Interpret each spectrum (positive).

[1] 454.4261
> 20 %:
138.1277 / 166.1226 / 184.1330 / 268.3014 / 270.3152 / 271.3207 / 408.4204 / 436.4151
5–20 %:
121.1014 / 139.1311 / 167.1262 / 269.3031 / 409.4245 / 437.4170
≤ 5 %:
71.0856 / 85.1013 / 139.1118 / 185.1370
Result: [M+H]+ of C28H55NO3; a weak lead is 10-(octadecylamino)-10-oxodecanoic acid, CCCCCCCCCCCCCCCCCCNC(=O)CCCCCCCCC(=O)O or something close to it. Class: Fatty Acyls. Eluted at 550 s.
Ranked candidates for C28H55NO3 [M+H]+: 10-(octadecylamino)-10-oxodecanoic acid, CCCCCCCCCCCCCCCCCCNC(=O)CCCCCCCCC(=O)O (0.69) | other (0.31)
Assigned peaks: 121.1014 C9H13+ | 138.1277 C9H16N+ | 166.1226 C10H16NO+ | 184.1330 C10H18NO2+ | 270.3152 C18H40N+ | 408.4204 C27H54NO+ loss of CH2O2 | 436.4151 C28H54NO2+ loss of H2O

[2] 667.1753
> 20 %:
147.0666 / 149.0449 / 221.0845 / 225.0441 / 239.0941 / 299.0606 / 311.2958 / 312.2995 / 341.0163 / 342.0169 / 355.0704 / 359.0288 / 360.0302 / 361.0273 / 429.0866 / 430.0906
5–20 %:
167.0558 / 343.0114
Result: Small ions: 149.0449 C5H9O5+, 147.0666 C7H7N4+. No formula scored well. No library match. Eluted at 568 s.

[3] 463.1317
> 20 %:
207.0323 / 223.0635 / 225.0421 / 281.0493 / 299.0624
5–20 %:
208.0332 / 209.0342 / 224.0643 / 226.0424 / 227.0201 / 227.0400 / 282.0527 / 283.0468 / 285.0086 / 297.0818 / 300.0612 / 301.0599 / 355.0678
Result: No formula scored well. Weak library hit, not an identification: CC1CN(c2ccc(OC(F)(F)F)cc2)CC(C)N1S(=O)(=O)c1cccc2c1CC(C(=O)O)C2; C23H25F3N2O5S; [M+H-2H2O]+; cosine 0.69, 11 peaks. Eluted at 463 s.

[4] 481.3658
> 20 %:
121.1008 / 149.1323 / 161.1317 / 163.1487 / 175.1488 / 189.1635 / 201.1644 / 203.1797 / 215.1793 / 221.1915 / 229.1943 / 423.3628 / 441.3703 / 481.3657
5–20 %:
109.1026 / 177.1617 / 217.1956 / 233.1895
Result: Likely formula C30H50O3 ([M+Na]+, ion C30H50NaO3+). Eluted at 437 s.
Assigned peaks: 121.1008 C9H13+ | 149.1323 C11H17+ | 161.1317 C12H17+ | 163.1487 C12H19+ | 175.1488 C13H19+ | 189.1635 C14H21+ | 201.1644 C15H21+ | 203.1797 C15H23+ | 215.1793 C16H23+ | 217.1956 C16H25+ | 233.1895 C16H25O+ | 423.3628 C30H47O+ loss of H3NaO2 | 481.3657 C30H50NaO3+ precursor

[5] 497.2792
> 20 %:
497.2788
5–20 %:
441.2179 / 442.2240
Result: [M+Na]+ of C28H43O4P; best candidate, uncertain: bis(2,4-ditert-butylphenyl) hydrogen phosphate, CC(C)(C)c1ccc(OP(=O)(O)Oc2ccc(C(C)(C)C)cc2C(C)(C)C)c(C(C)(C)C)c1. Class: Organic phosphoric acids and derivatives. This ion alone may not settle the call. Eluted at 495 s.
Assigned peaks: 441.2179 C24H35NaO4P+ loss of C4H8 | 497.2788 C28H43NaO4P+ precursor

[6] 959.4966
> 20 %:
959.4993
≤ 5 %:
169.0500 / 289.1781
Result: Likely formula C49H76O17 ([M+Na]+, ion C49H76NaO17+). This ion alone may not settle the call. Eluted at 397 s.
Assigned peaks: 169.0500 C8H9O4+ | 289.1781 C16H26NaO3+ | 959.4993 C49H76NaO17+ precursor

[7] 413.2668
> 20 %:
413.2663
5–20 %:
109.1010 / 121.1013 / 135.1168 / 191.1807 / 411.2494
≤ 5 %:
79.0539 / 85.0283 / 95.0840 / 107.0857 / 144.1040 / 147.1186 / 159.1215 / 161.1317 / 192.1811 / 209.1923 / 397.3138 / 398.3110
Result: [M+Na]+ of C24H38O4; a weak lead is 12-Ketolithocholic acid, CC(CCC(=O)O)C1CCC2C3CCC4CC(O)CCC4(C)C3CC(=O)C12C or something close to it. Eluted at 341 s.
Ranked candidates for C24H38O4 [M+Na]+: 12-Ketolithocholic acid, CC(CCC(=O)O)C1CCC2C3CCC4CC(O)CCC4(C)C3CC(=O)C12C (0.44) | CC(CCC(=O)O)C1CCC2C3CC(=O)C4CC(O)CCC4(C)C3CCC12C (0.06) | 3a,7k-chenodeoxy-cholic-acid, CC(CCC(=O)O)C1CCC2C3C(=O)CC4CC(O)CCC4(C)C3CCC12C (0.05) | 7beta-Hydroxy-12-oxo-5beta-cholan-24-oic Acid, CC(CCC(=O)O)C1CCC2C3C(O)CC4CCCCC4(C)C3CC(=O)C12C (0.04) | 3beta-Hydroxy-11-oxo-5beta-cholan-24-oic Acid, CC(CCC(=O)O)C1CCC2C3CCC4CC(O)CCC4(C)C3C(=O)CC12C (0.04) | other (0.37)
Assigned peaks: 79.0539 C6H7+ | 85.0283 C4H5O2+ | 107.0857 C8H11+ | 109.1010 C8H13+ | 121.1013 C9H13+ | 135.1168 C10H15+ | 161.1317 C12H17+ | 413.2663 C24H38NaO4+ precursor

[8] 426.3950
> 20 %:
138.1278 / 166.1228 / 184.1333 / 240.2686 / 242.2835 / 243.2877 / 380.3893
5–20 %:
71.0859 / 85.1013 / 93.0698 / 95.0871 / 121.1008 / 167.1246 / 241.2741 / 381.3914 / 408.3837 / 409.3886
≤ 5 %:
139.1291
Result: Likely formula C26H51NO3 ([M+H]+, ion C26H52NO3+). Class: Fatty Acyls. Eluted at 519 s.
Ranked candidates for C26H51NO3 [M+H]+: CCCCCCCCCCCCCCCCNC(=O)CCCCCCCCC(=O)O (in silico) (0.18) | other (0.82)
Assigned peaks: 71.0859 C5H11+ | 85.1013 C6H13+ | 93.0698 C7H9+ | 121.1008 C9H13+ | 138.1278 C9H16N+ | 166.1228 C10H16NO+ | 184.1333 C10H18NO2+ | 240.2686 C16H34N+ | 380.3893 C25H50NO+ loss of CH2O2 | 408.3837 C26H50NO2+ loss of H2O

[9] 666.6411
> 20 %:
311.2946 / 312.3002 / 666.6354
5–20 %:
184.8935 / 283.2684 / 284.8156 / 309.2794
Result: Likely siloxane background ion. This scan alone may not settle the call. Eluted at 565 s.

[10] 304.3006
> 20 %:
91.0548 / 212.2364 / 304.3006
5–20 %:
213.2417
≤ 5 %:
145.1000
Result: [M]+ of C21H38N; probably Benzododecinium, CCCCCCCCCCCC[N+](C)(C)Cc1ccccc1 or a near isomer. Class: Benzene and substituted derivatives. This scan alone may not settle the call. Eluted at 375 s.
Ranked candidates for C21H38N [M]+: Benzododecinium, CCCCCCCCCCCC[N+](C)(C)Cc1ccccc1 (0.90) | other (0.10)
Assigned peaks: 91.0548 C7H7+ | 304.3006 C21H38N+ precursor

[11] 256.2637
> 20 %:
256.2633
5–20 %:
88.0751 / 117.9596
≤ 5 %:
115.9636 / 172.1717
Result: Likely formula C16H33NO ([M+H]+, ion C16H34NO+). Eluted at 468 s.
Ranked candidates for C16H33NO [M+H]+: Palmitamide, CCCCCCCCCCCCCCCC(N)=O (0.27) | other (0.73)
Assigned peaks: 88.0751 C4H10NO+ | 256.2633 C16H34NO+ precursor

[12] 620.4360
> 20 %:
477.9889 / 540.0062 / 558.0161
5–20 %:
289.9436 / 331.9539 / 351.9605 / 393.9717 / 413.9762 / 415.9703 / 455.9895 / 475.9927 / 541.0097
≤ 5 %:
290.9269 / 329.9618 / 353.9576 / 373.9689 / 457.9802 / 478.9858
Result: Ion formula probably C32H62NO10+. This spectrum alone may not be enough to confirm it. Some main peaks are unassigned, so the spectrum may be mixed. Eluted at 401 s.

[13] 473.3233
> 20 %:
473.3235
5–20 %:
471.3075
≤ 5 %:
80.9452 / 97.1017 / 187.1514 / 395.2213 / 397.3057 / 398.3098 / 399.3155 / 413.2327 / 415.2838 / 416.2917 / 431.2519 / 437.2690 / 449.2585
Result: Ion formula probably C27H46NaO5+. Eluted at 364 s.

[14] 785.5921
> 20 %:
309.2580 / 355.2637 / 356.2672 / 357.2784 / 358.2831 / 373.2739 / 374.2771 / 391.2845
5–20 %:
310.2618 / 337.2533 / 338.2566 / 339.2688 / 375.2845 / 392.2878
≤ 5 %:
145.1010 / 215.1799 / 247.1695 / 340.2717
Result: Ion formula probably C48H81O8+. Eluted at 338 s.
Assigned peaks: 215.1799 C16H23+ | 309.2580 C23H33+ | 337.2533 C24H33O+ | 339.2688 C24H35O+ | 355.2637 C24H35O2+ | 357.2784 C24H37O2+ | 373.2739 C24H37O3+ | 391.2845 C24H39O4+

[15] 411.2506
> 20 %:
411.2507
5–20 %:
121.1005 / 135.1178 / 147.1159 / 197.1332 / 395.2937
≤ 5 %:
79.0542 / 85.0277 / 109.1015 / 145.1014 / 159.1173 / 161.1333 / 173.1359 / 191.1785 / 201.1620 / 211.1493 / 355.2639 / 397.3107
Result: Ion formula probably C24H36NaO4+. Eluted at 343 s.
Assigned peaks: 79.0542 C6H7+ | 85.0277 C4H5O2+ | 109.1015 C8H13+ | 121.1005 C9H13+ | 135.1178 C10H15+ | 145.1014 C11H13+ | 159.1173 C12H15+ | 161.1333 C12H17+ | 197.1332 C15H17+ | 211.1493 C16H19+ | 411.2507 C24H36NaO4+ precursor

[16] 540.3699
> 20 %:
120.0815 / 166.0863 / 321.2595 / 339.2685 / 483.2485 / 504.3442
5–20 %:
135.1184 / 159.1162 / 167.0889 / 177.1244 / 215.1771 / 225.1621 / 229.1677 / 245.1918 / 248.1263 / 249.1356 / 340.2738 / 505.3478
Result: [M+H]+ of C33H49NO5; probably Phe-DCA, CC(CCC(=O)NC(Cc1ccccc1)C(=O)O)C1CCC2C3CCC4CC(O)CCC4(C)C3CC(O)C12C or a near isomer. Class: Steroids and steroid derivatives. This scan alone may not settle the call. Eluted at 377 s.
Ranked candidates for C33H49NO5 [M+H]+: Phe-DCA, CC(CCC(=O)NC(Cc1ccccc1)C(=O)O)C1CCC2C3CCC4CC(O)CCC4(C)C3CC(O)C12C (0.29) | Phenylalanine conjugated chenodeoxycholic acid, CC(CCC(=O)NC(Cc1ccccc1)C(=O)O)C1CCC2C3C(O)CC4CC(O)CCC4(C)C3CCC12C (0.07) | other (0.64)
Assigned peaks: 120.0815 C8H10N+ | 159.1162 C12H15+ | 166.0863 C9H12NO2+ | 339.2685 C24H35O+

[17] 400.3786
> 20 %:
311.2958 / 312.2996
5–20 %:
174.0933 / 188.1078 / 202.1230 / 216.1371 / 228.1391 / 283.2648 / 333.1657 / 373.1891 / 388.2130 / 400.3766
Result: Ion formula probably C24H50NO3+. Eluted at 453 s.
Ranked candidates for C24H50NO3 [M]+: 2-hydroxyethyl-dimethyl-(2-octadecanoyloxyethyl)azanium, CCCCCCCCCCCCCCCCCC(=O)OCC[N+](C)(C)CCO (0.42) | other (0.58)
Assigned peaks: 311.2958 C20H39O2+ loss of C4H11NO | 400.3766 C24H50NO3+ precursor

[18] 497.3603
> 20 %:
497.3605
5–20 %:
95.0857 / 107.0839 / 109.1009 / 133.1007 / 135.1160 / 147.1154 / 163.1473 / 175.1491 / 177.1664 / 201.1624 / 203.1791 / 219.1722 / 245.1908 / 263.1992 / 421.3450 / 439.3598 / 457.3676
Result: Likely formula C30H50O4 ([M+Na]+, ion C30H50NaO4+). Eluted at 386 s.
Assigned peaks: 95.0857 C7H11+ | 109.1009 C8H13+ | 133.1007 C10H13+ | 175.1491 C13H19+ | 203.1791 C15H23+ | 219.1722 C13H24NaO+ | 245.1908 C17H25O+ | 263.1992 C15H28NaO2+ | 421.3450 C28H46NaO+ loss of C2H4O3 | 497.3605 C30H50NaO4+ precursor

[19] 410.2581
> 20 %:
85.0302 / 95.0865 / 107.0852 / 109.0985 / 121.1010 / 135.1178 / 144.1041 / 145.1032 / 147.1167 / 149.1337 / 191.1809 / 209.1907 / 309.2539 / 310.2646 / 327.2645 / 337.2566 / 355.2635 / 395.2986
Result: Small ions: 147.1167 C11H15+, 121.1010 C9H13+, 107.0852 C8H11+. No formula scored well. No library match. Eluted at 342 s.

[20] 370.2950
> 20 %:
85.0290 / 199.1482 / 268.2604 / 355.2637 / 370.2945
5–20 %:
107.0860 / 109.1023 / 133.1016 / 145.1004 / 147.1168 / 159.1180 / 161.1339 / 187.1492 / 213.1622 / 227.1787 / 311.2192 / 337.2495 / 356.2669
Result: The ion is C21H40NO4+. This scan alone may not settle the call. Eluted at 346 s.

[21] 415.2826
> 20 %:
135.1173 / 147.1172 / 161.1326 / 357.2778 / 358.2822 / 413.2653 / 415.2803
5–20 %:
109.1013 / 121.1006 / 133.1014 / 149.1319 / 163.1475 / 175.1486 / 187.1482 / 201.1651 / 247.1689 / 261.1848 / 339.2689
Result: The ion is C24H40NaO4+. Class: Steroids and steroid derivatives. Eluted at 337 s.
Assigned peaks: 109.1013 C8H13+ | 121.1006 C9H13+ | 133.1014 C10H13+ | 135.1173 C10H15+ | 147.1172 C11H15+ | 149.1319 C11H17+ | 161.1326 C12H17+ | 163.1475 C12H19+ | 175.1486 C13H19+ | 187.1482 C14H19+ | 247.1689 C16H23O2+ | 261.1848 C17H25O2+ | 339.2689 C24H35O+ loss of H5NaO3 | 415.2803 C24H40NaO4+ precursor

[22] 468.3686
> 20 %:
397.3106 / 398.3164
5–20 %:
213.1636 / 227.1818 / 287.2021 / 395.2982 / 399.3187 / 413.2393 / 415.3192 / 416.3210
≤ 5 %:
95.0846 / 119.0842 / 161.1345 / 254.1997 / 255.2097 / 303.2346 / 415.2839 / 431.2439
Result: [M+NH4]+ of C27H46O5; probably trihydroxycholestanoic acid, CC(CCCC(C)C1CCC2C3C(O)CC4CC(O)CCC4(C)C3CC(O)C12C)C(=O)O or a near isomer. Class: Steroids and steroid derivatives. This scan alone may not settle the call. Eluted at 364 s.
Ranked candidates for C27H46O5 [M+NH4]+: trihydroxycholestanoic acid, CC(CCCC(C)C1CCC2C3C(O)CC4CC(O)CCC4(C)C3CC(O)C12C)C(=O)O (0.10) | CCCC1C(O)C2C(CC(O)C3(C)C(C(C)CCC(=O)O)CCC23)C2(C)CCC(O)CC12 (0.06) | 1beta,3alpha,7alpha-trihydroxy-5beta-cholestan-26-oic acid, CC(CCCC(C)C1CCC2C3C(O)CC4CC(O)CC(O)C4(C)C3CCC12C)C(=O)O (0.05) | CC(CCCC(C)C1CC(O)C2C3C(O)CC4CC(O)CCC4(C)C3CCC12C)C(=O)O (0.04) | other (0.75)
Assigned peaks: 213.1636 C16H21+ | 397.3106 C27H41O2+ loss of H9NO3

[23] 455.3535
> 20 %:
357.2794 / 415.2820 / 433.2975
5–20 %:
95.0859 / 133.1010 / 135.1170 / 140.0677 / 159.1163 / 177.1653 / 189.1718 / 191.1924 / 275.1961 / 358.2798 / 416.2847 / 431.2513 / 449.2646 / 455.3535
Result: Small ions: 135.1170 C10H15+, 133.1010 C10H13+, 95.0859 C7H11+. No formula scored well. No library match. Eluted at 356 s.

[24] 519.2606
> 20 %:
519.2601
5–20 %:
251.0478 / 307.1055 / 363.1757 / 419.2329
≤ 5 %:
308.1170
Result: Ion formula probably C32H36N2NaO3+. This ion alone may not settle the call. Eluted at 497 s.
Assigned peaks: 307.1055 C16H16N2NaO3+ | 363.1757 C27H23O+ | 419.2329 C26H31N2O3+ | 519.2601 C32H36N2NaO3+ precursor

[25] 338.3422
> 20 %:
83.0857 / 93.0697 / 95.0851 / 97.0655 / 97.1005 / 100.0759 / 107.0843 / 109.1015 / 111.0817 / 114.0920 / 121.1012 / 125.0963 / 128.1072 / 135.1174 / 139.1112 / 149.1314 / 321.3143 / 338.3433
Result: Likely formula C22H43NO ([M+H]+, ion C22H44NO+). Class: Fatty Acyls. Eluted at 552 s.
Assigned peaks: 83.0857 C6H11+ | 93.0697 C7H9+ | 95.0851 C7H11+ | 97.0655 C6H9O+ | 97.1005 C7H13+ | 100.0759 C5H10NO+ | 109.1015 C8H13+ | 114.0920 C6H12NO+ | 121.1012 C9H13+ | 125.0963 C8H13O+ | 128.1072 C7H14NO+ | 135.1174 C10H15+ | 139.1112 C9H15O+ | 321.3143 C22H41O+ loss of NH3 | 338.3433 C22H44NO+ precursor

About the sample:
Sample origin: Acinonyx jubatus
Mass spectrometer: maXis
Sample: material: feces; health: healthy; treatment: Special Beef diet
Title: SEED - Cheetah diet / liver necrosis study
